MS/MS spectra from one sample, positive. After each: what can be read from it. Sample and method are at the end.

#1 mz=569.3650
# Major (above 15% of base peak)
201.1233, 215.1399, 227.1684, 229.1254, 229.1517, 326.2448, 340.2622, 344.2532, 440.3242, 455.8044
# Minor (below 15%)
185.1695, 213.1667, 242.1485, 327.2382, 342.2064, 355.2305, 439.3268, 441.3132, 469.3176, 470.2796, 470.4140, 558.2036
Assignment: Tentative composition C27H49N6O7+. A better scan would help confirm this. Observed at 4.5 min.

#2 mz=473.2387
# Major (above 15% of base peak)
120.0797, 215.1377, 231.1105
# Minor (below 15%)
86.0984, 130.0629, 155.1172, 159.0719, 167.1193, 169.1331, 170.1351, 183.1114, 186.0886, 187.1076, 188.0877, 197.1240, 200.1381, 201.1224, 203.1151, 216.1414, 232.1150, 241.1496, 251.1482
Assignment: Peaks explained: 231.1105 C13H15N2O2+, 215.1377 C10H19N2O3+, 201.1224 C9H17N2O3+, 200.1381 C9H18N3O2+, 155.1172 C8H15N2O+, 120.0797 C8H10N+. C24H33N4O6+; most likely C24H32N4O6 as [M+H]+. No structure assigned. Observed at 4.0 min.
Candidates, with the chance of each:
  CC(C)C(NC(=O)C1CCCN1C(=O)C(Cc1ccccc1)NC(=O)C1CCC(=O)N1)C(=O)O as [M+H]+ (in silico), p=17%
  CC(C)C(NC(=O)C1CCCN1C(=O)C(Cc1ccccc1)NC(=O)C(N)CCC(=O)O)C(=O)O as [M+H-H2O]+ (in silico), p=3%
  other, p=80%

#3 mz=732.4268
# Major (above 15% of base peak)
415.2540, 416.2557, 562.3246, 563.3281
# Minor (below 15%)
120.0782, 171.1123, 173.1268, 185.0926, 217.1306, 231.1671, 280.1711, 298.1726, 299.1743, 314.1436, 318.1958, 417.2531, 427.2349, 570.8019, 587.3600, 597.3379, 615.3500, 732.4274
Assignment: C36H58N7O9+; most likely C36H57N7O9 as [M+H]+. No structure assigned. Observed at 4.2 min.

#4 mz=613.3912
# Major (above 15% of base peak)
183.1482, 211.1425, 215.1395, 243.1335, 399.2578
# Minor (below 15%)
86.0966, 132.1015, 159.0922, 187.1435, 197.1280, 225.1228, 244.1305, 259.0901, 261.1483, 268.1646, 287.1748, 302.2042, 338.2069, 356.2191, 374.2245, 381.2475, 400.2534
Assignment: Tentative composition C29H53N6O8+. A better scan would help confirm this. Observed at 4.1 min.
Candidates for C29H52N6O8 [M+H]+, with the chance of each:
  CCC(C)C(NC(=O)C(CC(C)C)NC(=O)C1CCCN1C(=O)C(NC(=O)C(N)C(C)O)C(C)CC)C(=O)NCC(=O)O (in silico), p=7%
  CCC(C)C(NC(=O)C(N)C(C)O)C(=O)NC(CC(C)C)C(=O)NC(C)C(=O)N1CCCC1C(=O)NC(C(=O)O)C(C)C, p=4%
  other, p=89%

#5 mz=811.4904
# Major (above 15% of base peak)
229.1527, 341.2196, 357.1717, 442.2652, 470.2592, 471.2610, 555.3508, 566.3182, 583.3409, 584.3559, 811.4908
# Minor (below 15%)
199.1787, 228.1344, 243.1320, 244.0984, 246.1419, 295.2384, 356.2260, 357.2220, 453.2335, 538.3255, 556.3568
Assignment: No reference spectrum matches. No confident formula. Observed at 4.2 min.

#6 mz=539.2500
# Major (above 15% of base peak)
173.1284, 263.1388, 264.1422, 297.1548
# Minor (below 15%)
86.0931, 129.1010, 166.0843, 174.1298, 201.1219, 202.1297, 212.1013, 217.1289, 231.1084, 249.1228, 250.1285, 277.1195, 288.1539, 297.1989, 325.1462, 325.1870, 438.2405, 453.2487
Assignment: Tentative composition C28H35N4O7+. Observed at 4.1 min.

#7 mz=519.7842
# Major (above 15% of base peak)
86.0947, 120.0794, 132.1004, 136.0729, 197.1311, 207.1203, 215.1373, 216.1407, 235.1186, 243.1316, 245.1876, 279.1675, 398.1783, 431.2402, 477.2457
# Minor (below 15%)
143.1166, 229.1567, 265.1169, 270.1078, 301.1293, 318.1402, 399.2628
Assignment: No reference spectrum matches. No confident formula. By mass alone: 86.0947 C5H12N+. Possible markers: 86.0947 (leucine or isoleucine immonium). Observed at 4.1 min.

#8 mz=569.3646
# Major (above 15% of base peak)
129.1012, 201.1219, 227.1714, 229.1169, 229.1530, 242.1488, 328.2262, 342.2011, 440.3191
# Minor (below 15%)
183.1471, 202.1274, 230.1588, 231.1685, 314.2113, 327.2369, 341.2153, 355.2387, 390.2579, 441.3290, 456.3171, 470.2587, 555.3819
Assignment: Tentative composition C27H49N6O7+. A better scan would help confirm this. Observed at 4.6 min.

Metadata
Organism: Homo sapiens
MS platform: maXis
Run details: method: Bruker maXis Impact II, C18 reversed-phase LC-MS/MS; material: sputum; clinical group: cystic fibrosis; extract: ethyl acetate and methanol
Study: Longitudinal CF Sputum Samples
MassIVE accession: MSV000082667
